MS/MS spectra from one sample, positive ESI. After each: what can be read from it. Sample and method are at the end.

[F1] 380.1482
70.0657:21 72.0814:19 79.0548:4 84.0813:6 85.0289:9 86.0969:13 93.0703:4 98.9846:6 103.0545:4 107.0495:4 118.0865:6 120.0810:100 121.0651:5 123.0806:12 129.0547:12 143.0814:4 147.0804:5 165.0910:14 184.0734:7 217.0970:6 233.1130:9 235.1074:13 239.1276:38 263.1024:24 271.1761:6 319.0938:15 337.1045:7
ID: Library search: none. Formula candidates: C14H26N3O7S+ (85% of fragment height). Fragments with one fitting formula: 120.0810 C8H10N+, 118.0865 C5H12NO2+, 86.0969 C5H12N+, 85.0289 C4H5O2+, 84.0813 C5H10N+, 72.0814 C4H10N+, 70.0657 C4H8N+. Commonly read as 120.0810 (phenylalanine immonium), 70.0657 (proline immonium), though other structures fit. tR 136 s.

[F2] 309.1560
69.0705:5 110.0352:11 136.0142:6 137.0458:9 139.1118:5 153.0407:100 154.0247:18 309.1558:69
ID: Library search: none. Formula candidates: C14H21N4O4+ (100% of fragment height). If right, neutral C14H20N4O4, [M+H]+. If C14H21N4O4+: fragment formulas: 154.0247 C5H4N3O3+, 153.0407 C5H5N4O2+, 139.1118 C9H15O+, 137.0458 C5H5N4O+, 110.0352 C4H4N3O+, 69.0705 C5H9+. tR 144 s.

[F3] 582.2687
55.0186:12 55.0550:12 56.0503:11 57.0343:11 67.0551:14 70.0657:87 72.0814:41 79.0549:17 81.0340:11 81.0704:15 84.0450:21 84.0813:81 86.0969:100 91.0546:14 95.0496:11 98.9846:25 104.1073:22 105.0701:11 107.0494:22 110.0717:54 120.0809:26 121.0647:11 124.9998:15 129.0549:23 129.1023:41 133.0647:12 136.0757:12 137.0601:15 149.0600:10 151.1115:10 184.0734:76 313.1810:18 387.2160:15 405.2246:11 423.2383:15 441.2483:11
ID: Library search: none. Formula: undetermined. Fragments with one fitting formula: 129.0549 C6H9O3+, 120.0809 C8H10N+, 110.0717 C5H8N3+, 107.0494 C7H7O+, 105.0701 C8H9+, 104.1073 C5H14NO+, 95.0496 C6H7O+, 91.0546 C7H7+, 86.0969 C5H12N+, 84.0813 C5H10N+, 84.0450 C4H6NO+, 81.0704 C6H9+, 81.0340 C5H5O+, 79.0549 C6H7+, 72.0814 C4H10N+, 70.0657 C4H8N+, 67.0551 C5H7+, 57.0343 C3H5O+, 56.0503 C3H6N+, 55.0550 C4H7+, 55.0186 C3H3O+. Commonly read as 120.0809 (phenylalanine immonium), 110.0717 (histidine immonium), 104.1073 (choline), though other structures fit. tR 144 s.

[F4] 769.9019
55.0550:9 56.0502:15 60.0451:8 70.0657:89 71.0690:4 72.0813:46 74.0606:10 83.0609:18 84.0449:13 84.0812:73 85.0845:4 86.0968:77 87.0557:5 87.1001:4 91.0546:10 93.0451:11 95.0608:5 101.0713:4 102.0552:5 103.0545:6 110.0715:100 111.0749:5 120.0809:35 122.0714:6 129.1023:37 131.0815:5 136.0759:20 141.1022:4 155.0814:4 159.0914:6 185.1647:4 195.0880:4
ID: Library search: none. Formula: undetermined. Fragments with one fitting formula: 159.0914 C10H11N2+, 131.0815 C5H11N2O2+, 122.0714 C6H8N3+, 120.0809 C8H10N+, 110.0715 C5H8N3+, 103.0545 C8H7+, 93.0451 C5H5N2+, 91.0546 C7H7+, 86.0968 C5H12N+, 84.0812 C5H10N+, 84.0449 C4H6NO+, 83.0609 C4H7N2+, 74.0606 C3H8NO+, 72.0813 C4H10N+, 70.0657 C4H8N+, 60.0451 C2H6NO+, 56.0502 C3H6N+, 55.0550 C4H7+. Commonly read as 120.0809 (phenylalanine immonium), 110.0715 (histidine immonium), 86.0968 (leucine or isoleucine immonium), though other structures fit. tR 145 s.

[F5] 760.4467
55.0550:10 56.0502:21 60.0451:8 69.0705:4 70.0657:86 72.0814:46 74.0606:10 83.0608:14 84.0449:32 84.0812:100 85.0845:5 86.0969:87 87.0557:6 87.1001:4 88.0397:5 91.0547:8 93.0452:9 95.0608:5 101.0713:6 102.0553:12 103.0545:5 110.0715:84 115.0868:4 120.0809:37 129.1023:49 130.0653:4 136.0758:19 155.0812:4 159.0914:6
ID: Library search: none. Formula: undetermined. Fragments with one fitting formula: 159.0914 C10H11N2+, 120.0809 C8H10N+, 110.0715 C5H8N3+, 103.0545 C8H7+, 102.0553 C4H8NO2+, 101.0713 C4H9N2O+, 95.0608 C5H7N2+, 93.0452 C5H5N2+, 91.0547 C7H7+, 87.0557 C3H7N2O+, 86.0969 C5H12N+, 84.0812 C5H10N+, 84.0449 C4H6NO+, 83.0608 C4H7N2+, 74.0606 C3H8NO+, 72.0814 C4H10N+, 70.0657 C4H8N+, 60.0451 C2H6NO+, 56.0502 C3H6N+, 55.0550 C4H7+. Commonly read as 120.0809 (phenylalanine immonium), 110.0715 (histidine immonium), 86.0969 (leucine or isoleucine immonium), though other structures fit. tR 147 s.

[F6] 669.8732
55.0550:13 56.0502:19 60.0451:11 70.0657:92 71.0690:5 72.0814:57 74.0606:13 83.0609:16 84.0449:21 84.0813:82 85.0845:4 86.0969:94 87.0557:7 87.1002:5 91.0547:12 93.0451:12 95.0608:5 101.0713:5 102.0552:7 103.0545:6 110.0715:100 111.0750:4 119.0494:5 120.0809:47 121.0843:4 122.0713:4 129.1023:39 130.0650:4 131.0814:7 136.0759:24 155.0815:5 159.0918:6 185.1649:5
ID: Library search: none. Formula: undetermined. Fragments with one fitting formula: 159.0918 C10H11N2+, 131.0814 C5H11N2O2+, 120.0809 C8H10N+, 110.0715 C5H8N3+, 103.0545 C8H7+, 102.0552 C4H8NO2+, 95.0608 C5H7N2+, 93.0451 C5H5N2+, 91.0547 C7H7+, 87.0557 C3H7N2O+, 86.0969 C5H12N+, 84.0813 C5H10N+, 84.0449 C4H6NO+, 83.0609 C4H7N2+, 74.0606 C3H8NO+, 72.0814 C4H10N+, 70.0657 C4H8N+, 60.0451 C2H6NO+, 56.0502 C3H6N+, 55.0550 C4H7+. Commonly read as 120.0809 (phenylalanine immonium), 110.0715 (histidine immonium), 86.0969 (leucine or isoleucine immonium), though other structures fit. tR 147 s.

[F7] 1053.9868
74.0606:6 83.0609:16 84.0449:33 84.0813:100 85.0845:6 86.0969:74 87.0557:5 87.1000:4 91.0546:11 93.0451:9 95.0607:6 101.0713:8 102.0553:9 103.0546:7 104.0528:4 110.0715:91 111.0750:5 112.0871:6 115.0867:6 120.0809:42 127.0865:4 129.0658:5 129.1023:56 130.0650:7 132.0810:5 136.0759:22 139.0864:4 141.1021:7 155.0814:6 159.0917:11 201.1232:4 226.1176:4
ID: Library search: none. Formula: undetermined. Fragments with one fitting formula: 159.0917 C10H11N2+, 132.0810 C9H10N+, 130.0650 C9H8N+, 129.0658 C5H9N2O2+, 120.0809 C8H10N+, 115.0867 C5H11N2O+, 112.0871 C5H10N3+, 110.0715 C5H8N3+, 103.0546 C8H7+, 102.0553 C4H8NO2+, 101.0713 C4H9N2O+, 95.0607 C5H7N2+, 93.0451 C5H5N2+, 91.0546 C7H7+, 87.0557 C3H7N2O+, 86.0969 C5H12N+, 84.0813 C5H10N+, 84.0449 C4H6NO+, 83.0609 C4H7N2+, 74.0606 C3H8NO+. Commonly read as 120.0809 (phenylalanine immonium), 110.0715 (histidine immonium), 86.0969 (leucine or isoleucine immonium), though other structures fit. tR 148 s.

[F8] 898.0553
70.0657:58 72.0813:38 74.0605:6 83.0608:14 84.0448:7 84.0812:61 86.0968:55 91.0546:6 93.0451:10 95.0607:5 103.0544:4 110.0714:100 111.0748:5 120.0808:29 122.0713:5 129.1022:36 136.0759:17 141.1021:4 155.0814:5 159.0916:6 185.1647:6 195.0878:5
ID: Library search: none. Formula: undetermined. Fragments with one fitting formula: 159.0916 C10H11N2+, 122.0713 C6H8N3+, 120.0808 C8H10N+, 110.0714 C5H8N3+, 95.0607 C5H7N2+, 93.0451 C5H5N2+, 91.0546 C7H7+, 86.0968 C5H12N+, 84.0812 C5H10N+, 84.0448 C4H6NO+, 83.0608 C4H7N2+, 74.0605 C3H8NO+, 72.0813 C4H10N+, 70.0657 C4H8N+. Commonly read as 120.0808 (phenylalanine immonium), 110.0714 (histidine immonium), 86.0968 (leucine or isoleucine immonium), though other structures fit. tR 148 s.

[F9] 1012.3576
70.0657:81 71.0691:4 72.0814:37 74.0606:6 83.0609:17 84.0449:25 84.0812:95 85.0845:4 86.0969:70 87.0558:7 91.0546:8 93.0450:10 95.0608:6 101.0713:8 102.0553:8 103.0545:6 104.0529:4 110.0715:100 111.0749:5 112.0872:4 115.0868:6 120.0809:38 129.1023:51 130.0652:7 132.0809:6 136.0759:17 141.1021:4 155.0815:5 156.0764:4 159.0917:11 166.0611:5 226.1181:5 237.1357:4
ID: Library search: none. Formula: undetermined. Fragments with one fitting formula: 159.0917 C10H11N2+, 132.0809 C9H10N+, 130.0652 C9H8N+, 120.0809 C8H10N+, 115.0868 C5H11N2O+, 110.0715 C5H8N3+, 103.0545 C8H7+, 102.0553 C4H8NO2+, 101.0713 C4H9N2O+, 95.0608 C5H7N2+, 93.0450 C5H5N2+, 91.0546 C7H7+, 87.0558 C3H7N2O+, 86.0969 C5H12N+, 84.0812 C5H10N+, 84.0449 C4H6NO+, 83.0609 C4H7N2+, 74.0606 C3H8NO+, 72.0814 C4H10N+, 70.0657 C4H8N+. Commonly read as 120.0809 (phenylalanine immonium), 110.0715 (histidine immonium), 86.0969 (leucine or isoleucine immonium), though other structures fit. tR 148 s.

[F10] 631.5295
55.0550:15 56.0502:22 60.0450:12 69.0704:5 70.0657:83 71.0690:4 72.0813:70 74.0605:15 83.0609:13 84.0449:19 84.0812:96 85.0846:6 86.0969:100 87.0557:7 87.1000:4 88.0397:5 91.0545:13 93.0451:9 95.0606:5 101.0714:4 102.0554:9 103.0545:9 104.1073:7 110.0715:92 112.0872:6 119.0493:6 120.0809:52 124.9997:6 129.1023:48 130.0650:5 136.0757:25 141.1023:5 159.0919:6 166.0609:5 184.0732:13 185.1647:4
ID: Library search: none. Formula: undetermined. Fragments with one fitting formula: 159.0919 C10H11N2+, 120.0809 C8H10N+, 112.0872 C5H10N3+, 110.0715 C5H8N3+, 104.1073 C5H14NO+, 103.0545 C8H7+, 102.0554 C4H8NO2+, 95.0606 C5H7N2+, 93.0451 C5H5N2+, 91.0545 C7H7+, 87.0557 C3H7N2O+, 86.0969 C5H12N+, 84.0812 C5H10N+, 84.0449 C4H6NO+, 83.0609 C4H7N2+, 74.0605 C3H8NO+, 72.0813 C4H10N+, 70.0657 C4H8N+, 69.0704 C5H9+, 60.0450 C2H6NO+, 56.0502 C3H6N+, 55.0550 C4H7+. Commonly read as 120.0809 (phenylalanine immonium), 110.0715 (histidine immonium), 84.0812 (lysine or pipecolate immonium), though other structures fit. tR 149 s.

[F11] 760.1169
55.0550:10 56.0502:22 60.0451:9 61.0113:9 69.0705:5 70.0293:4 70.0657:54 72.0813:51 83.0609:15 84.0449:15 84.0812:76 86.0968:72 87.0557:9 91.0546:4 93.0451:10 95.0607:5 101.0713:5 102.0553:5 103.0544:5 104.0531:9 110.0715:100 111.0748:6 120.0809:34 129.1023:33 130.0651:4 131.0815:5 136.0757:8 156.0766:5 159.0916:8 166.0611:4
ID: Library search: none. Formula: undetermined. Fragments with one fitting formula: 159.0916 C10H11N2+, 120.0809 C8H10N+, 110.0715 C5H8N3+, 93.0451 C5H5N2+, 87.0557 C3H7N2O+, 86.0968 C5H12N+, 84.0812 C5H10N+, 84.0449 C4H6NO+, 83.0609 C4H7N2+, 72.0813 C4H10N+, 70.0657 C4H8N+, 69.0705 C5H9+, 60.0451 C2H6NO+, 56.0502 C3H6N+, 55.0550 C4H7+. Commonly read as 120.0809 (phenylalanine immonium), 110.0715 (histidine immonium), 86.0968 (leucine or isoleucine immonium), though other structures fit. tR 150 s.

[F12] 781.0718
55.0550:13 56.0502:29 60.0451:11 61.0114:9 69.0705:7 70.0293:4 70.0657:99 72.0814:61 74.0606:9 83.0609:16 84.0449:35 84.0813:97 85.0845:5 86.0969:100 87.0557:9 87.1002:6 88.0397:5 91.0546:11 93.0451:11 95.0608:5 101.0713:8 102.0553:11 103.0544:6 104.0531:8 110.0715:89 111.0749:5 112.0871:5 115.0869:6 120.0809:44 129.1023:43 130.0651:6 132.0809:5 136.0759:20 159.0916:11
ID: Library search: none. Formula: undetermined. Fragments with one fitting formula: 159.0916 C10H11N2+, 130.0651 C9H8N+, 120.0809 C8H10N+, 115.0869 C5H11N2O+, 110.0715 C5H8N3+, 103.0544 C8H7+, 102.0553 C4H8NO2+, 101.0713 C4H9N2O+, 95.0608 C5H7N2+, 93.0451 C5H5N2+, 91.0546 C7H7+, 87.0557 C3H7N2O+, 86.0969 C5H12N+, 84.0813 C5H10N+, 84.0449 C4H6NO+, 83.0609 C4H7N2+, 74.0606 C3H8NO+, 72.0814 C4H10N+, 70.0657 C4H8N+, 69.0705 C5H9+, 60.0451 C2H6NO+, 56.0502 C3H6N+, 55.0550 C4H7+. Commonly read as 120.0809 (phenylalanine immonium), 110.0715 (histidine immonium), 86.0969 (leucine or isoleucine immonium), though other structures fit. tR 150 s.

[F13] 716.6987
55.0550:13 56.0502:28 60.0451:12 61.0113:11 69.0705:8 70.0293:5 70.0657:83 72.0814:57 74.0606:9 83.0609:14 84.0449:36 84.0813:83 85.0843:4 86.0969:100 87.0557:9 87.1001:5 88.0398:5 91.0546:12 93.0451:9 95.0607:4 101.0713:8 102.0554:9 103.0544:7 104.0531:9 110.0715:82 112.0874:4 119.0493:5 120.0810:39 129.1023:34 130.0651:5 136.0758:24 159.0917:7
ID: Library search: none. Formula candidates: C46H90N3O2+ (94% of fragment height). Fragments with one fitting formula: 159.0917 C10H11N2+, 120.0810 C8H10N+, 110.0715 C5H8N3+, 103.0544 C8H7+, 102.0554 C4H8NO2+, 101.0713 C4H9N2O+, 93.0451 C5H5N2+, 91.0546 C7H7+, 88.0398 C3H6NO2+, 87.0557 C3H7N2O+, 86.0969 C5H12N+, 84.0813 C5H10N+, 84.0449 C4H6NO+, 83.0609 C4H7N2+, 74.0606 C3H8NO+, 72.0814 C4H10N+, 70.0657 C4H8N+, 69.0705 C5H9+, 60.0451 C2H6NO+, 56.0502 C3H6N+, 55.0550 C4H7+. Commonly read as 120.0810 (phenylalanine immonium), 110.0715 (histidine immonium), 86.0969 (leucine or isoleucine immonium), though other structures fit. tR 151 s.

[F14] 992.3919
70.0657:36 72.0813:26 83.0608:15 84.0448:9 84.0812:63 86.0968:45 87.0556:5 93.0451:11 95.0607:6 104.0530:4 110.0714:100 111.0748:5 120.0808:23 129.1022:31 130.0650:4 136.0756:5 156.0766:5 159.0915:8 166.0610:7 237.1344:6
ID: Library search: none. Formula: undetermined. Fragments with one fitting formula: 159.0915 C10H11N2+, 156.0766 C6H10N3O2+, 120.0808 C8H10N+, 110.0714 C5H8N3+, 95.0607 C5H7N2+, 93.0451 C5H5N2+, 87.0556 C3H7N2O+, 86.0968 C5H12N+, 84.0812 C5H10N+, 84.0448 C4H6NO+, 83.0608 C4H7N2+, 72.0813 C4H10N+, 70.0657 C4H8N+. Commonly read as 120.0808 (phenylalanine immonium), 110.0714 (histidine immonium), 86.0968 (leucine or isoleucine immonium), though other structures fit. tR 152 s.

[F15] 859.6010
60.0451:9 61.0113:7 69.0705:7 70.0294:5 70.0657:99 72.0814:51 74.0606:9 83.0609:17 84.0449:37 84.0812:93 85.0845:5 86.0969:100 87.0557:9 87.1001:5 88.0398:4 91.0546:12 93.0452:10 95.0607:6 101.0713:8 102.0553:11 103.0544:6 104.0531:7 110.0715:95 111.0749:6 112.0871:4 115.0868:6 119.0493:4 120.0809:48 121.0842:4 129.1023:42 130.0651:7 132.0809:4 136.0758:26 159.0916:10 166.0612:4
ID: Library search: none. Formula: undetermined. Fragments with one fitting formula: 159.0916 C10H11N2+, 130.0651 C9H8N+, 120.0809 C8H10N+, 115.0868 C5H11N2O+, 110.0715 C5H8N3+, 103.0544 C8H7+, 102.0553 C4H8NO2+, 101.0713 C4H9N2O+, 95.0607 C5H7N2+, 93.0452 C5H5N2+, 91.0546 C7H7+, 87.0557 C3H7N2O+, 86.0969 C5H12N+, 84.0812 C5H10N+, 84.0449 C4H6NO+, 83.0609 C4H7N2+, 74.0606 C3H8NO+, 72.0814 C4H10N+, 70.0657 C4H8N+, 69.0705 C5H9+, 60.0451 C2H6NO+. Commonly read as 120.0809 (phenylalanine immonium), 110.0715 (histidine immonium), 86.0969 (leucine or isoleucine immonium), though other structures fit. tR 153 s.

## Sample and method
Species: Golden Syrian hamster
Instrument: Q Exactive Plus
Preparation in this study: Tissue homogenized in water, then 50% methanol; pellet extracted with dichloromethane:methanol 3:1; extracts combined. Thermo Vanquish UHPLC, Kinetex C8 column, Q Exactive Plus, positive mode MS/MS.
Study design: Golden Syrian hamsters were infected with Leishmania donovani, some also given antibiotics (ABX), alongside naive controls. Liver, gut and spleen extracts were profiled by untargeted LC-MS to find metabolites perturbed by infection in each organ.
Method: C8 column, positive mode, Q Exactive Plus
Material: spleen
Health: infected with Leishmania donovani
Treatment: antibiotics
Study: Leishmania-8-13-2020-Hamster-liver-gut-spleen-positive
